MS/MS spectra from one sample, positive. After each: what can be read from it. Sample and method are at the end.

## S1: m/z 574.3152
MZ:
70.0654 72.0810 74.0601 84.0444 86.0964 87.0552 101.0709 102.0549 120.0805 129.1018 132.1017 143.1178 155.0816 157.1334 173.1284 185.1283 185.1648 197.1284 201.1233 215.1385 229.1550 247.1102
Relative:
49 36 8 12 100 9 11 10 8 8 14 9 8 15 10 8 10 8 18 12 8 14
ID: Low-mass fragments fit 155.0816 C7H11N2O2+, 102.0549 C4H8NO2+, 101.0709 C4H9N2O+, 87.0552 C3H7N2O+, 86.0964 C5H12N+, 84.0444 C4H6NO+, 74.0601 C3H8NO+, 72.0810 C4H10N+, 70.0654 C4H8N+. Possible markers: 86.0964 (leucine or isoleucine immonium), 70.0654 (proline immonium). Ranked ion formulas (unconfirmed): C27H48N3O8S+ 0.10. RT = 133 s

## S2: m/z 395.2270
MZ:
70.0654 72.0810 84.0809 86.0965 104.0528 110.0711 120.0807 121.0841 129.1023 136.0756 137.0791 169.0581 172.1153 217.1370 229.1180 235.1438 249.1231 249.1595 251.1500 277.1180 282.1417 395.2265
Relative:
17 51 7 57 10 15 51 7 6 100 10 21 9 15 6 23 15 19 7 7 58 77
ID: Best ion formula, uncertain: C17H32N4NaO5+. RT = 133 s.
Annotated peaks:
  m/z 70.0654 C4H8N+
  m/z 72.0810 C4H10N+
  m/z 84.0809 C5H10N+
  m/z 86.0965 C5H12N+
  m/z 110.0711 C5H8N3+
  m/z 129.1023 C6H13N2O+
  m/z 136.0756 C8H10NO+
  m/z 169.0581 C5H10N2NaO3+
  m/z 229.1180 C10H17N2O4+ (loss of C7H15N2NaO)
  m/z 235.1438 C13H19N2O2+ (loss of C4H13N2NaO3)
  m/z 249.1595 C14H21N2O2+ (loss of C3H11N2NaO3)
  m/z 251.1500 C12H19N4O2+ (loss of C5H13NaO3)
  m/z 282.1417 C11H21N3NaO4+ (loss of C6H11NO)
  m/z 395.2265 precursor

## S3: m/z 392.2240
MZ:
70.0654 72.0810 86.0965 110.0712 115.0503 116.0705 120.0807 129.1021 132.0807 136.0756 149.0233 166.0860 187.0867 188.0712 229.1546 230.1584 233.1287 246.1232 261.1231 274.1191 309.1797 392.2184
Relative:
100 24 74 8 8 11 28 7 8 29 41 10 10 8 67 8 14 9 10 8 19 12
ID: Low-mass fragments fit 132.0807 C9H10N+, 116.0705 C5H10NO2+, 115.0503 C4H7N2O2+, 86.0965 C5H12N+, 72.0810 C4H10N+, 70.0654 C4H8N+. Possible markers: 86.0965 (leucine or isoleucine immonium), 70.0654 (proline immonium). RT = 134 s

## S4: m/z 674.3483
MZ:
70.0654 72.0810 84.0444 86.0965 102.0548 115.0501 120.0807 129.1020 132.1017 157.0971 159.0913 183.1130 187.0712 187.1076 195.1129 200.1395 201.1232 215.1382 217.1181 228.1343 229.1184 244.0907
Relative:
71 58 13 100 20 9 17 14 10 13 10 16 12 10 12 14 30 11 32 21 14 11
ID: Low-mass fragments fit 159.0913 C10H11N2+, 157.0971 C7H13N2O2+, 115.0501 C4H7N2O2+, 102.0548 C4H8NO2+, 86.0965 C5H12N+, 84.0444 C4H6NO+, 72.0810 C4H10N+, 70.0654 C4H8N+. Possible markers: 86.0965 (leucine or isoleucine immonium), 70.0654 (proline immonium). RT = 134 s

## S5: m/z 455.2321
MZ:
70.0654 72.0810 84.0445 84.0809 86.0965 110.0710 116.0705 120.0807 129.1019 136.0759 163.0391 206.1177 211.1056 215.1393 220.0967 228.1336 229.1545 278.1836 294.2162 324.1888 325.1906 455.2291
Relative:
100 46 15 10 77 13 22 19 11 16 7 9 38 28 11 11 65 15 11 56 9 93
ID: Ion C19H36N4NaO5S+, likely [M+Na]+ of C19H36N4O5S; structure open. Another ion of the same compound would help confirm this. RT = 134 s.
Annotated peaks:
  m/z 70.0654 C4H8N+
  m/z 72.0810 C4H10N+
  m/z 84.0445 C4H6NO+
  m/z 84.0809 C5H10N+
  m/z 86.0965 C5H12N+
  m/z 110.0710 C5H8N3+
  m/z 116.0705 C5H10NO2+
  m/z 129.1019 C6H13N2O+
  m/z 136.0759 C8H10NO+
  m/z 163.0391 C9H7O3+
  m/z 206.1177 C12H16NO2+
  m/z 211.1056 C8H16N2NaO3+
  m/z 220.0967 C12H14NO3+
  m/z 228.1336 C10H18N3O3+
  m/z 229.1545 C11H21N2O3+
  m/z 278.1836 C13H25N3NaO2+ (loss of C6H11NO3S)
  m/z 324.1888 C14H27N3NaO4+ (loss of C5H9NOS)
  m/z 455.2291 precursor

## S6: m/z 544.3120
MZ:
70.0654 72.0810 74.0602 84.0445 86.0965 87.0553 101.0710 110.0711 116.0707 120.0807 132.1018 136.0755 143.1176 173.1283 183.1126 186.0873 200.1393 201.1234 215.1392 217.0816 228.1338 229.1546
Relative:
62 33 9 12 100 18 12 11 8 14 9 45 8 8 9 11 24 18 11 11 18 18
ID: Low-mass fragments fit 116.0707 C5H10NO2+, 110.0711 C5H8N3+, 101.0710 C4H9N2O+, 87.0553 C3H7N2O+, 86.0965 C5H12N+, 84.0445 C4H6NO+, 74.0602 C3H8NO+, 72.0810 C4H10N+, 70.0654 C4H8N+. Possible markers: 86.0965 (leucine or isoleucine immonium), 70.0654 (proline immonium). RT = 134 s

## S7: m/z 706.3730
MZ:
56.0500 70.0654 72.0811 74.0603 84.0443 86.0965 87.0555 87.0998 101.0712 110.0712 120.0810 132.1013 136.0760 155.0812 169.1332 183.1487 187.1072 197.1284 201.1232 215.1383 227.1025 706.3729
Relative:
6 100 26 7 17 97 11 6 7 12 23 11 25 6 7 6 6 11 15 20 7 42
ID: Low-mass fragments fit 136.0760 C8H10NO+, 101.0712 C4H9N2O+, 87.0555 C3H7N2O+, 86.0965 C5H12N+, 84.0443 C4H6NO+, 74.0603 C3H8NO+, 72.0811 C4H10N+, 70.0654 C4H8N+, 56.0500 C3H6N+. Possible markers: 136.0760 (tyrosine immonium), 86.0965 (leucine or isoleucine immonium), 84.0443 (glutamate or glutamine fragment). RT = 135 s

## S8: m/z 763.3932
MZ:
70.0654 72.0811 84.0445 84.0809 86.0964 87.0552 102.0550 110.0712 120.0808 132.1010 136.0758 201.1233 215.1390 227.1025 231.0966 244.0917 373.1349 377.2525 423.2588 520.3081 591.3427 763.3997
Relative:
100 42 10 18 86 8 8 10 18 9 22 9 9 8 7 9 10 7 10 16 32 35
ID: Low-mass fragments fit 136.0758 C8H10NO+, 102.0550 C4H8NO2+, 87.0552 C3H7N2O+, 86.0964 C5H12N+, 84.0809 C5H10N+, 84.0445 C4H6NO+, 72.0811 C4H10N+, 70.0654 C4H8N+. Possible markers: 136.0758 (tyrosine immonium), 86.0964 (leucine or isoleucine immonium), 84.0809 (lysine or pipecolate immonium). RT = 135 s

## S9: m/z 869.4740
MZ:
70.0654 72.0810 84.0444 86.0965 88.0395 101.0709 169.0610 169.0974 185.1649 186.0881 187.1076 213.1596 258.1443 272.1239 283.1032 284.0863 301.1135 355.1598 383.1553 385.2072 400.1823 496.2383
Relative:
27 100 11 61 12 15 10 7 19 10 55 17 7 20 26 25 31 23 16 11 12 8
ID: Low-mass fragments fit 101.0709 C4H9N2O+, 88.0395 C3H6NO2+, 86.0965 C5H12N+, 84.0444 C4H6NO+, 72.0810 C4H10N+, 70.0654 C4H8N+. Possible markers: 86.0965 (leucine or isoleucine immonium), 70.0654 (proline immonium). RT = 136 s

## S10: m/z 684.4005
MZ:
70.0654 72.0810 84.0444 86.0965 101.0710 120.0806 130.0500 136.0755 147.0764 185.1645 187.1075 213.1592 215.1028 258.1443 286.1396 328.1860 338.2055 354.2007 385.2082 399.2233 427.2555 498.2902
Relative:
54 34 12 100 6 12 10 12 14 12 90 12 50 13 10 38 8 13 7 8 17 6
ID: Low-mass fragments fit 147.0764 C5H11N2O3+, 130.0500 C5H8NO3+, 101.0710 C4H9N2O+, 86.0965 C5H12N+, 84.0444 C4H6NO+, 72.0810 C4H10N+, 70.0654 C4H8N+. Possible markers: 86.0965 (leucine or isoleucine immonium), 70.0654 (proline immonium). RT = 136 s

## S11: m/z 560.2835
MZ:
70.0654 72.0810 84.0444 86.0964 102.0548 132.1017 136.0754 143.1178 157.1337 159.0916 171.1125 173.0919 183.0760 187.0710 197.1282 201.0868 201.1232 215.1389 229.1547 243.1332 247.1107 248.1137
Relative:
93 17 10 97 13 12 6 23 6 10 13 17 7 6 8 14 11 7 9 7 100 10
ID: Low-mass fragments fit 173.0919 C7H13N2O3+, 159.0916 C10H11N2+, 157.1337 C8H17N2O+, 102.0548 C4H8NO2+, 86.0964 C5H12N+, 84.0444 C4H6NO+, 72.0810 C4H10N+, 70.0654 C4H8N+. Possible markers: 86.0964 (leucine or isoleucine immonium), 70.0654 (proline immonium). RT = 138 s

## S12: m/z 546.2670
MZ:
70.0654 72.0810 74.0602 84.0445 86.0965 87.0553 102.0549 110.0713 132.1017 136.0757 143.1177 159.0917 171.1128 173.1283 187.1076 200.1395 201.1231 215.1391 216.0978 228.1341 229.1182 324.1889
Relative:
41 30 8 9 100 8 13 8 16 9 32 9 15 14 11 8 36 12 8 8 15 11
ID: Low-mass fragments fit 159.0917 C10H11N2+, 136.0757 C8H10NO+, 102.0549 C4H8NO2+, 87.0553 C3H7N2O+, 86.0965 C5H12N+, 84.0445 C4H6NO+, 74.0602 C3H8NO+, 72.0810 C4H10N+, 70.0654 C4H8N+. Possible markers: 86.0965 (leucine or isoleucine immonium), 70.0654 (proline immonium). RT = 138 s

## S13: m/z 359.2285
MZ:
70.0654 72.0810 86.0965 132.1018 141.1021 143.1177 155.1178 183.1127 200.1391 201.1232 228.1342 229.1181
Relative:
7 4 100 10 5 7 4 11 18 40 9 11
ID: Tentatively Asn-Ile-Leu, CCC(C)C(NC(=O)C(N)CC(N)=O)C(=O)NC(CC(C)C)C(=O)O or a related isomer (C16H30N4O5, [M+H]+). Class: Polypeptides. RT = 138 s.
Annotated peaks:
  m/z 70.0654 C4H8N+
  m/z 72.0810 C4H10N+
  m/z 86.0965 C5H12N+
  m/z 132.1018 C6H14NO2+
  m/z 141.1021 C7H13N2O+
  m/z 143.1177 C7H15N2O+
  m/z 155.1178 C8H15N2O+
  m/z 183.1127 C9H15N2O2+ (loss of C7H16N2O3)
  m/z 200.1391 C9H18N3O2+ (loss of C7H13NO3)
  m/z 201.1232 C9H17N2O3+ (loss of C7H14N2O2)
  m/z 228.1342 C10H18N3O3+ (loss of C6H13NO2)
  m/z 229.1181 C10H17N2O4+ (loss of C6H14N2O)

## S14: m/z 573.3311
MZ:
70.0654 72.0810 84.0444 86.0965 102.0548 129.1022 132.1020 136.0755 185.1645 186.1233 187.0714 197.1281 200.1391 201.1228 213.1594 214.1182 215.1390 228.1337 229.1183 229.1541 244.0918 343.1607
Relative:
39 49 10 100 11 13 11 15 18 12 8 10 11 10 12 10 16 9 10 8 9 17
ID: Low-mass fragments fit 132.1020 C6H14NO2+, 102.0548 C4H8NO2+, 86.0965 C5H12N+, 84.0444 C4H6NO+, 72.0810 C4H10N+, 70.0654 C4H8N+. Possible markers: 86.0965 (leucine or isoleucine immonium), 70.0654 (proline immonium). RT = 138 s

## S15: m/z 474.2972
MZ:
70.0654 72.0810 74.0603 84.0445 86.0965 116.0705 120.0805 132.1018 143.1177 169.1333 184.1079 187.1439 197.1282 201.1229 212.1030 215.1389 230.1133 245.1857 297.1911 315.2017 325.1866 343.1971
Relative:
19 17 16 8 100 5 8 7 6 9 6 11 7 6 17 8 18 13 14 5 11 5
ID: Low-mass fragments fit 116.0705 C5H10NO2+, 86.0965 C5H12N+, 84.0445 C4H6NO+, 74.0603 C3H8NO+, 72.0810 C4H10N+, 70.0654 C4H8N+. Possible markers: 86.0965 (leucine or isoleucine immonium), 70.0654 (proline immonium). RT = 140 s

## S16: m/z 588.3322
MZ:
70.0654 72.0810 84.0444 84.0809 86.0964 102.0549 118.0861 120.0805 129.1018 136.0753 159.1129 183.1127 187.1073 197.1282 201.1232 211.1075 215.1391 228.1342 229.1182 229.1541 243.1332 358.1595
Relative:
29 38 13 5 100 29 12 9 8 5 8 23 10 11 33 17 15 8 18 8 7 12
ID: Low-mass fragments fit 159.1129 C7H15N2O2+, 118.0861 C5H12NO2+, 102.0549 C4H8NO2+, 86.0964 C5H12N+, 84.0809 C5H10N+, 84.0444 C4H6NO+, 72.0810 C4H10N+, 70.0654 C4H8N+. Possible markers: 86.0964 (leucine or isoleucine immonium), 70.0654 (proline immonium). RT = 141 s

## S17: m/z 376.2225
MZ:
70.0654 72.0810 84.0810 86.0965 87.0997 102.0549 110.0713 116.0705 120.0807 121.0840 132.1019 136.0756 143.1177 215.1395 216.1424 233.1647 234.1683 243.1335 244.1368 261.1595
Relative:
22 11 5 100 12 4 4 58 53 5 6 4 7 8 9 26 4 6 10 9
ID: Tentatively Leu-Phe-Pro, CC(C)CC(N)C(=O)NC(Cc1ccccc1)C(=O)N1CCCC1C(=O)O or a related isomer (C20H29N3O4, [M+H]+). RT = 141 s.
Candidates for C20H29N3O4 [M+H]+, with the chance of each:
  Leu-Phe-Pro, CC(C)CC(N)C(=O)NC(Cc1ccccc1)C(=O)N1CCCC1C(=O)O, p=25%
  Ile-Phe-Pro, CCC(C)C(N)C(=O)NC(Cc1ccccc1)C(=O)N1CCCC1C(=O)O, p=9%
  Phe-Leu-Pro, CC(C)CC(NC(=O)C(N)Cc1ccccc1)C(=O)N1CCCC1C(=O)O, p=4%
  Phe-Ile-Pro, CCC(C)C(NC(=O)C(N)Cc1ccccc1)C(=O)N1CCCC1C(=O)O, p=4%
  not listed, p=58%
Annotated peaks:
  m/z 70.0654 C4H8N+
  m/z 72.0810 C4H10N+
  m/z 84.0810 C5H10N+
  m/z 86.0965 C5H12N+
  m/z 102.0549 C4H8NO2+
  m/z 110.0713 C5H8N3+
  m/z 116.0705 C5H10NO2+
  m/z 132.1019 C6H14NO2+
  m/z 136.0756 C8H10NO+
  m/z 143.1177 C7H15N2O+
  m/z 215.1395 C10H19N2O3+ (loss of C10H11NO)
  m/z 233.1647 C14H21N2O+ (loss of C6H9NO3)
  m/z 243.1335 C11H19N2O4+ (loss of C9H11N)
  m/z 261.1595 C15H21N2O2+ (loss of C5H9NO2)

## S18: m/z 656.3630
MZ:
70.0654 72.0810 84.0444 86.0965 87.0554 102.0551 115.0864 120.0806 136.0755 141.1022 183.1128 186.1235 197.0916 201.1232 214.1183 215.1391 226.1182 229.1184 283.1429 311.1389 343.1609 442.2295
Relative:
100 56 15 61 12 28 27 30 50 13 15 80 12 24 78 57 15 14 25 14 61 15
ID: Low-mass fragments fit 141.1022 C7H13N2O+, 115.0864 C5H11N2O+, 102.0551 C4H8NO2+, 87.0554 C3H7N2O+, 86.0965 C5H12N+, 84.0444 C4H6NO+, 72.0810 C4H10N+, 70.0654 C4H8N+. Possible markers: 86.0965 (leucine or isoleucine immonium), 70.0654 (proline immonium). RT = 142 s

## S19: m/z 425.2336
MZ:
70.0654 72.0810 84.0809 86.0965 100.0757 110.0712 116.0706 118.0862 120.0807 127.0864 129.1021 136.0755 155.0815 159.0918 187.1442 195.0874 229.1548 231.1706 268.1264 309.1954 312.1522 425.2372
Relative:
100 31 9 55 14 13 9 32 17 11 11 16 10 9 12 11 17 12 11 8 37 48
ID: Best ion formula, uncertain: C18H34N4NaO6+. Another ion of the same compound would help confirm this. RT = 142 s.
Annotated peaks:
  m/z 70.0654 C4H8N+
  m/z 72.0810 C4H10N+
  m/z 84.0809 C5H10N+
  m/z 86.0965 C5H12N+
  m/z 100.0757 C5H10NO+
  m/z 110.0712 C5H8N3+
  m/z 116.0706 C5H10NO2+
  m/z 118.0862 C5H12NO2+
  m/z 127.0864 C6H11N2O+
  m/z 129.1021 C6H13N2O+
  m/z 136.0755 C8H10NO+
  m/z 155.0815 C7H11N2O2+
  m/z 159.0918 C10H11N2+
  m/z 187.1442 C9H19N2O2+
  m/z 195.0874 C8H11N4O2+
  m/z 268.1264 C10H19N3NaO4+ (loss of C8H15NO2)
  m/z 312.1522 C12H23N3NaO5+ (loss of C6H11NO)
  m/z 425.2372 precursor

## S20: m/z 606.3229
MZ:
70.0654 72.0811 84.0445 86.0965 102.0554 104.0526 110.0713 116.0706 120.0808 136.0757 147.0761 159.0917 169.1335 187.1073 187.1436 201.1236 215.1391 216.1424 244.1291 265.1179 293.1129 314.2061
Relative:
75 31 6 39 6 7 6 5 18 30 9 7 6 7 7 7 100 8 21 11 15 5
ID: Low-mass fragments fit 159.0917 C10H11N2+, 147.0761 C5H11N2O3+, 136.0757 C8H10NO+, 116.0706 C5H10NO2+, 102.0554 C4H8NO2+, 86.0965 C5H12N+, 84.0445 C4H6NO+, 72.0811 C4H10N+, 70.0654 C4H8N+. Possible markers: 136.0757 (tyrosine immonium), 86.0965 (leucine or isoleucine immonium), 70.0654 (proline immonium). Ranked ion formulas (unconfirmed): C27H48N3O12+ 0.10. RT = 142 s

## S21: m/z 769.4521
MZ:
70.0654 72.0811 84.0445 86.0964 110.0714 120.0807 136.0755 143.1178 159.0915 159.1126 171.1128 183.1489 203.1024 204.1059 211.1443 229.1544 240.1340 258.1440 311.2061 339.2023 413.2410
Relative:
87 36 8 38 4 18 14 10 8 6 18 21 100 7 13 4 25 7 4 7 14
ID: Low-mass fragments fit 159.0915 C10H11N2+, 86.0964 C5H12N+, 84.0445 C4H6NO+, 72.0811 C4H10N+, 70.0654 C4H8N+. Possible markers: 86.0964 (leucine or isoleucine immonium), 70.0654 (proline immonium). RT = 144 s

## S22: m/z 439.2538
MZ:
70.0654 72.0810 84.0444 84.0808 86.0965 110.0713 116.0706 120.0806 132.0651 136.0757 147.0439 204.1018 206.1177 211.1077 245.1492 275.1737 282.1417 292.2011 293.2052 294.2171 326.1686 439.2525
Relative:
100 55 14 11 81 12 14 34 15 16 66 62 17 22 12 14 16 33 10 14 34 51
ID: Best ion formula, uncertain: C21H35N4O6+. Another ion of the same compound would help confirm this. RT = 144 s.
Annotated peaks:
  m/z 70.0654 C4H8N+
  m/z 72.0810 C4H10N+
  m/z 84.0444 C4H6NO+
  m/z 84.0808 C5H10N+
  m/z 86.0965 C5H12N+
  m/z 110.0713 C5H8N3+
  m/z 116.0706 C5H10NO2+
  m/z 132.0651 C5H10NO3+
  m/z 136.0757 C8H10NO+
  m/z 147.0439 C9H7O2+
  m/z 204.1018 C12H14NO2+
  m/z 206.1177 C12H16NO2+
  m/z 211.1077 C10H15N2O3+
  m/z 245.1492 C11H21N2O4+ (loss of C10H14N2O2)
  m/z 275.1737 C16H23N2O2+ (loss of C5H12N2O4)
  m/z 292.2011 C16H26N3O2+ (loss of C5H9NO4)
  m/z 294.2171 C16H28N3O2+ (loss of C5H7NO4)
  m/z 439.2525 precursor

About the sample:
Organism or sample type: Mus musculus
Acquired on: Q Exactive
Run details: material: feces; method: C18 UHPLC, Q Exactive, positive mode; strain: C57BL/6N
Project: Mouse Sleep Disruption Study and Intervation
Keywords: Sleep Disruption
